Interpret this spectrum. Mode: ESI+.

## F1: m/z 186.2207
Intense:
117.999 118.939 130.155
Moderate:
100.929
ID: Best ion formula, uncertain: C12H28N+. Some main peaks are unassigned, so the spectrum may be mixed. RT 16.1 min.

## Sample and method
Sample origin: Homo sapiens
Mass spectrometer: micrOTOF-Q II
Extract: acetonitrile-methanol (1:1)
Method: reverse phase C18, ESI positive, micrOTOF-Q II
Material: blood
Clinical group: COVID-19 (SARS-CoV-2), hospitalized
Dataset: Randomized clinical trial for the treatment of moderate to severe cases of the disease caused by the new coronavirus-2019 with chloroquine and placebo versus chloroquine and colchicine
